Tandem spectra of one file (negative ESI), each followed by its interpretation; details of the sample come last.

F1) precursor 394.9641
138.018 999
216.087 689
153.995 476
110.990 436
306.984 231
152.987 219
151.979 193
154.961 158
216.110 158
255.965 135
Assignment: Ion formula C14H7N2O8S2-; adduct and structure open.

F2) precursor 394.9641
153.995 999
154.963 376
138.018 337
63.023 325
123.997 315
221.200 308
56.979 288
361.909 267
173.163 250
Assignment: Tentatively Ellman's reagent, O=C(O)c1cc(SSc2ccc([N+](=O)[O-])c(C(=O)O)c2)ccc1[N+](=O)[O-] (C14H8N2O8S2, [M-H]-).

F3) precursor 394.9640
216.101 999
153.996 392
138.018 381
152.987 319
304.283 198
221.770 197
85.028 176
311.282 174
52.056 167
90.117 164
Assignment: Ion formula C14H7N2O8S2-; adduct and structure open. Much of the strong signal is not assigned to this ion.

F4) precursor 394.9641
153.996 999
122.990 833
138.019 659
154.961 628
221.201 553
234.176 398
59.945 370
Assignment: Tentatively Ellman's reagent, O=C(O)c1cc(SSc2ccc([N+](=O)[O-])c(C(=O)O)c2)ccc1[N+](=O)[O-] (C14H8N2O8S2, [M-H]-).

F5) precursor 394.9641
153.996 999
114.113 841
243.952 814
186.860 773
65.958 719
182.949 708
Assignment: Ion formula probably C14H7N2O8S2-.

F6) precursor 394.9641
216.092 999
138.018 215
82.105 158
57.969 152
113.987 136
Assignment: Ion formula probably C14H7N2O8S2-. Much of the strong signal is not assigned to this ion.

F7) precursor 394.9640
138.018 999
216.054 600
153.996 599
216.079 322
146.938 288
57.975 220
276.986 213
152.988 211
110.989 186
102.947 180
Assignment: Ion formula C14H7N2O8S2-; adduct and structure open.

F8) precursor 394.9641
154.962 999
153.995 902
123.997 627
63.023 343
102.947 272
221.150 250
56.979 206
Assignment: [M-H]- of C14H8N2O8S2; a weak lead is Ellman's reagent, O=C(O)c1cc(SSc2ccc([N+](=O)[O-])c(C(=O)O)c2)ccc1[N+](=O)[O-] or something close to it.

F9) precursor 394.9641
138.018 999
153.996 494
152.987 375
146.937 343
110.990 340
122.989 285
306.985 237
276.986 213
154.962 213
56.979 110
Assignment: Likely Ellman's reagent, O=C(O)c1cc(SSc2ccc([N+](=O)[O-])c(C(=O)O)c2)ccc1[N+](=O)[O-] (C14H8N2O8S2, [M-H]-).

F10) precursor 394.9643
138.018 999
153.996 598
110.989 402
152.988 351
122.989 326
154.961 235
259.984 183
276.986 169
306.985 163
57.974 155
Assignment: Likely Ellman's reagent, O=C(O)c1cc(SSc2ccc([N+](=O)[O-])c(C(=O)O)c2)ccc1[N+](=O)[O-] (C14H8N2O8S2, [M-H]-).

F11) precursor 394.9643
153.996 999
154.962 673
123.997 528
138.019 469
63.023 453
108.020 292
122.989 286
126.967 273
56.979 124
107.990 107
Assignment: Tentatively Ellman's reagent, O=C(O)c1cc(SSc2ccc([N+](=O)[O-])c(C(=O)O)c2)ccc1[N+](=O)[O-] (C14H8N2O8S2, [M-H]-).

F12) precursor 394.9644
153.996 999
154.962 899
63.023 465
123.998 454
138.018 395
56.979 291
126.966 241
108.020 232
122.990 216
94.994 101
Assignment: Tentatively Ellman's reagent, O=C(O)c1cc(SSc2ccc([N+](=O)[O-])c(C(=O)O)c2)ccc1[N+](=O)[O-] (C14H8N2O8S2, [M-H]-).

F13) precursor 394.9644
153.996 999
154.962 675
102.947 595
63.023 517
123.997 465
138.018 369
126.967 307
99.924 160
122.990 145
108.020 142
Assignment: Tentatively Ellman's reagent, O=C(O)c1cc(SSc2ccc([N+](=O)[O-])c(C(=O)O)c2)ccc1[N+](=O)[O-] (C14H8N2O8S2, [M-H]-).

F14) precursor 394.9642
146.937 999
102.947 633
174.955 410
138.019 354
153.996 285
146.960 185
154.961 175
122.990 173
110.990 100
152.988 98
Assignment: Ion formula C14H7N2O8S2-; adduct and structure open. Much of the strong signal is not assigned to this ion.

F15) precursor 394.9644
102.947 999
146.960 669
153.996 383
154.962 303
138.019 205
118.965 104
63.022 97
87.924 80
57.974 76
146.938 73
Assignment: Ion formula C14H7N2O8S2-; adduct and structure open. Much of the strong signal is not assigned to this ion.

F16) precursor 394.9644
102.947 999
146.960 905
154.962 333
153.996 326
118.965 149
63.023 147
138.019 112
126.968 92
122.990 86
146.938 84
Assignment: Ion formula C14H7N2O8S2-; adduct and structure open. Much of the strong signal is not assigned to this ion.
